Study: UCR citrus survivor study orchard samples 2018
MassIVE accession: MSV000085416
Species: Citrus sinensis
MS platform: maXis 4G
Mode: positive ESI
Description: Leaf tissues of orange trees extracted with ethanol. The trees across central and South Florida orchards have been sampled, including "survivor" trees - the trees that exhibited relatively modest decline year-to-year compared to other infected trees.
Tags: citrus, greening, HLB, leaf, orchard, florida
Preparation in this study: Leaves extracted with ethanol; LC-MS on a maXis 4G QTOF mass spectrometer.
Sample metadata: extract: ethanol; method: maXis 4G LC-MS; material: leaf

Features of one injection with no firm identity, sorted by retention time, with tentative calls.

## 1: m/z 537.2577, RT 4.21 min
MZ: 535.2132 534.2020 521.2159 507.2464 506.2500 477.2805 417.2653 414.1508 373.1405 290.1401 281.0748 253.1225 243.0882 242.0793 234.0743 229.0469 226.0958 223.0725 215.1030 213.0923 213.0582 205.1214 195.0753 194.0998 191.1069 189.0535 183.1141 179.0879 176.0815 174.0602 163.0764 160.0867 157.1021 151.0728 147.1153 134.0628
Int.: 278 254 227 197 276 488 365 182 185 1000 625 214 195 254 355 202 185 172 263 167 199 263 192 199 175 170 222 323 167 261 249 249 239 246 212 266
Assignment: Mass differences fit CH2O to 507.2464. Fragments with one fitting formula: 160.0867 C9H10N3+. Formula: undetermined. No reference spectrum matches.

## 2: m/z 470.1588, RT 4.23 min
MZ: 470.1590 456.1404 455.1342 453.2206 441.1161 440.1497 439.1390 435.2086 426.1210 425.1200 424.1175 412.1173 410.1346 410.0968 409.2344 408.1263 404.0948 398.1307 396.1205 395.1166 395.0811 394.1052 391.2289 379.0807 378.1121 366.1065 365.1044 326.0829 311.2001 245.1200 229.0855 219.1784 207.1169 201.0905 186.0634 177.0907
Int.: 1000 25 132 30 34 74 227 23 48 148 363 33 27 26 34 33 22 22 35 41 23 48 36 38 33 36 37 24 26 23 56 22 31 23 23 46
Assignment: Mass differences fit CH2O to 440.1497, C2H6O to 424.1175. Formula: undetermined. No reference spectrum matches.

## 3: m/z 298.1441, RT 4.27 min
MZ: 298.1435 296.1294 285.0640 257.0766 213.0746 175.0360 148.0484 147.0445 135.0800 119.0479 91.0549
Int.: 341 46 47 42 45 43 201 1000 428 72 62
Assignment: Tentative formulas, best first: C18H20NO3+ 0.83. Top candidate: [M+H]+ of C18H19NO3. If C18H20NO3+: fragment formulas: 147.0445 C9H7O2+, 135.0800 C9H11O+, 91.0549 C7H7+. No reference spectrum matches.

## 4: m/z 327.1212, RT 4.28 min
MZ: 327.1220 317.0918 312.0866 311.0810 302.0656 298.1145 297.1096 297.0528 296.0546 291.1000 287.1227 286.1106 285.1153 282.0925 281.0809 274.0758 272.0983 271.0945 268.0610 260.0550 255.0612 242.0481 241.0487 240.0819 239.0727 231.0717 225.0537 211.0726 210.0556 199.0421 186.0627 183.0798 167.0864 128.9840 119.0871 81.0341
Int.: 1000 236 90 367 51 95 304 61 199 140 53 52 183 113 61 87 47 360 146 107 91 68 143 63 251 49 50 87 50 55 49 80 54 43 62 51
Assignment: Best ion formula, uncertain: C17H20NaO5+. A better scan would help confirm this.

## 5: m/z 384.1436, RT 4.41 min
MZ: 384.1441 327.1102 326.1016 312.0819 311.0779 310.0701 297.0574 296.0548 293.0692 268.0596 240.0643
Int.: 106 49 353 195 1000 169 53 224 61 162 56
annotation: [C21H22NO6+ precursor] - [C18H16NO5+ (C3H6O lost)] - [C17H13NO5+•] [C17H12NO5+ (C4H10O lost)] - [C16H10NO5+ (C5H12O lost)] - [C15H10NO4+] -
Assignment: C21H22NO6+; most likely C21H21NO6 as [M+H]+. No structure assigned.

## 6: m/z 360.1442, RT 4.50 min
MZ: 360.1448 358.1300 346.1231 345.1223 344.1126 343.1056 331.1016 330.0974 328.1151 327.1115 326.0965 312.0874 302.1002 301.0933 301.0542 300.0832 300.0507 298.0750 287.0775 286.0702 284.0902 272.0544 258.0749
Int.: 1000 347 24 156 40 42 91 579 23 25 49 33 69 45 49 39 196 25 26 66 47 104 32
annotation: [C19H22NO6+ precursor] - - [C18H19NO6+•] [C18H18NO6+ (CH4 lost)] - - [C17H16NO6+ (C2H6 lost)] - - - [C17H14NO5+ (C2H8O lost)] - - - - - - - [C15H12NO5+ (C4H10O lost)] - [C14H10NO5+ (C5H12O lost)] [C14H12NO4+]
Assignment: C19H22NO6+; most likely C19H21NO6 as [M+H]+. No structure assigned.

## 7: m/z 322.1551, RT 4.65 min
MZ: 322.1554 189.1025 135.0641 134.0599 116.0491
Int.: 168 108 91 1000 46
annotation: [C19H20N3O2+ precursor] [C11H13N2O+] - [C8H8NO+] [C8H6N+]
Assignment: C19H20N3O2+; most likely C19H19N3O2 as [M+H]+. No structure assigned. A better scan would help confirm this.

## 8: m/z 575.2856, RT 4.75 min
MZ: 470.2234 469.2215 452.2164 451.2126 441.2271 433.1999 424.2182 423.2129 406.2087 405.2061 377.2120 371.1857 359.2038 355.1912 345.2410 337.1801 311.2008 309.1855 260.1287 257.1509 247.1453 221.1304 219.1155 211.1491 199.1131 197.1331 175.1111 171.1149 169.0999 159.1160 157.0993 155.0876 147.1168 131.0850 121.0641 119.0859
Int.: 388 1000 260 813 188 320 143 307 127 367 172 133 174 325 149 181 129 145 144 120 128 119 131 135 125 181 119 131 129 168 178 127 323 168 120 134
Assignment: Fragments with one fitting formula: 147.1168 C11H15+, 131.0850 C10H11+, 119.0859 C9H11+. Formula: undetermined. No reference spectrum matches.

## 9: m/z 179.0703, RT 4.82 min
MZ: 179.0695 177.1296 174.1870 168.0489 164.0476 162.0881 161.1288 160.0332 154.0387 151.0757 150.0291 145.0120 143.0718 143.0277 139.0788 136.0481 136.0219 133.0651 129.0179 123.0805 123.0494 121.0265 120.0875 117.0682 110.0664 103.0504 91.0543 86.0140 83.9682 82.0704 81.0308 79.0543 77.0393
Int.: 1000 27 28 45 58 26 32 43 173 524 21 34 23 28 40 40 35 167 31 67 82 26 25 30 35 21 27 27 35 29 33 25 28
annotation: [C10H11O3+ precursor] - - - [C9H8O3+•] - - - - [C9H11O2+ (CO lost)] - - - - - - - [C9H9O+ (CH2O2 lost)] - [C8H11O+ (C2O2 lost)] - - - - - - [C7H7+ (C3H4O3 lost)] - - - - [C6H7+] [C6H5+]
Assignment: C10H11O3+; most likely C10H10O3 as [M+H]+. No structure assigned.

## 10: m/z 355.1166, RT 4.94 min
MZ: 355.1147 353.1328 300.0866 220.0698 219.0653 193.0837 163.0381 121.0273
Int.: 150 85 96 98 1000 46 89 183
annotation: [C20H19O6+ precursor] - - - [C12H11O4+] - [C9H7O3+] -
Assignment: Best ion formula, uncertain: C20H19O6+. A better scan would help confirm this.
Candidates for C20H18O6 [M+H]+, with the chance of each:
  12% CC1(C)C=Cc2c(cc(O)c3c2OC(c2ccc(O)cc2)C(O)C3=O)O1
  8% C=C(C)C1Cc2c(cc3c(c2O)C(=O)C(O)C(c2ccc(O)cc2)O3)O1
  5% CC1(C)C=Cc2c(cc3c(c2O)C(=O)CC(c2c(O)cccc2O)O3)O1
  75% not listed

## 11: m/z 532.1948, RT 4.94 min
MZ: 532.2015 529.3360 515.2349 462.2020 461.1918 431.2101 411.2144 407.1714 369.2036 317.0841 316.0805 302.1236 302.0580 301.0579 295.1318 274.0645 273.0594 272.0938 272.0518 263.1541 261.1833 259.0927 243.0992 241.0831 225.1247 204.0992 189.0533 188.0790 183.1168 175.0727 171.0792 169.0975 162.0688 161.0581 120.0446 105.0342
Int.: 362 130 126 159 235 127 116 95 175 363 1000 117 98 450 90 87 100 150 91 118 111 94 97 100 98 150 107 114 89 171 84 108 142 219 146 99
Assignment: Fragments with one fitting formula: 169.0975 C8H13N2O2+. Tentative formulas, best first: C28H29F3NO6+ 0.17. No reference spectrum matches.

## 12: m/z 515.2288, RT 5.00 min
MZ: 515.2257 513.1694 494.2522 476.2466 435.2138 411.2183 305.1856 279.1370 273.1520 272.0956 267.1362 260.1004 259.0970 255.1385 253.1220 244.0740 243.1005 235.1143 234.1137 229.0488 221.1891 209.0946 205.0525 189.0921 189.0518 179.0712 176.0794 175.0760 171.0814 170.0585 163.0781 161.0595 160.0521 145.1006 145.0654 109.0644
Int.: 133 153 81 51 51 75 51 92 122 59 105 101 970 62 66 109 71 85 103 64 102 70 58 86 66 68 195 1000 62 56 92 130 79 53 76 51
annotation: [C28H35O9+ precursor] - - - - [C25H31O5+] - [C19H19O2+] - - - - [C15H15O4+] [C17H19O2+] [C17H17O2+] [C14H12O4+•] [C15H15O3+] - - [C13H9O4+] [C15H25O+] - - - - [C10H11O3+] - [C11H11O2+] [C12H11O+] - - [C10H9O2+] - [C11H13+] [C10H9O+] [C7H9O+]
Assignment: Best ion formula, uncertain: C28H35O9+.
Candidates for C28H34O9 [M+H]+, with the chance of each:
  10% CC(=O)OC1CC2C(C)(C)OC3CC(=O)OCC32C2CCC3(C)C(c4ccoc4)OC(=O)C4OC43C12C
  3% C=CCOC1C(OC(C(=O)OCC)c2ccccc2)C(O)OC(COC(C)=O)C1OCc1ccccc1
  87% not listed

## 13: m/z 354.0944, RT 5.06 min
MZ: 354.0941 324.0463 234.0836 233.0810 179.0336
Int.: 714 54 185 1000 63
annotation: [C17H17NNaO6+ precursor] - - [C13H13O4+] [C9H7O4+]
Assignment: C17H17NNaO6+; most likely C17H17NO6 as [M+Na]+. No structure assigned. Class: Quinolines and derivatives. Another ion of the same compound would help confirm this.

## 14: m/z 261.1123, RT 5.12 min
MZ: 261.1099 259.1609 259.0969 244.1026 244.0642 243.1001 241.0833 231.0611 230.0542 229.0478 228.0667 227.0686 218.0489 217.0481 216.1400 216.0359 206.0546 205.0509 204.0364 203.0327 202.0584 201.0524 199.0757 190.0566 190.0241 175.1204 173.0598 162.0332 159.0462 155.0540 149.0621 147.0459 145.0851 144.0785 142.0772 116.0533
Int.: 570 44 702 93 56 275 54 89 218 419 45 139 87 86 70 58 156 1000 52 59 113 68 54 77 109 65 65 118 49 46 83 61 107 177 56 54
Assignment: The ion is C15H17O4+. A better scan would help confirm this.

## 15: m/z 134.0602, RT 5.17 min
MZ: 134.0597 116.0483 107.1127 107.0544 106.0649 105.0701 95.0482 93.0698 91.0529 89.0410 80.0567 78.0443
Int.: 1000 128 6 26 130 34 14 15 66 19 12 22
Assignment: The ion is C8H8NO+. A better scan would help confirm this.

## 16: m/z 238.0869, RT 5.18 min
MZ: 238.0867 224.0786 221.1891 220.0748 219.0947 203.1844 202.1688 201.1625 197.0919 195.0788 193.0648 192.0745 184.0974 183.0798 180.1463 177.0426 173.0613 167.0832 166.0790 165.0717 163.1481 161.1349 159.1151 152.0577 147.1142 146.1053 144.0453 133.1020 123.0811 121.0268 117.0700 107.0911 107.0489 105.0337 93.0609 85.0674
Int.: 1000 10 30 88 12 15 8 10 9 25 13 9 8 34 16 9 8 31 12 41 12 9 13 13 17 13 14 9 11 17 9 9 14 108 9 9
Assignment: C15H12NO2+; most likely C15H11NO2 as [M+H]+. No structure assigned.
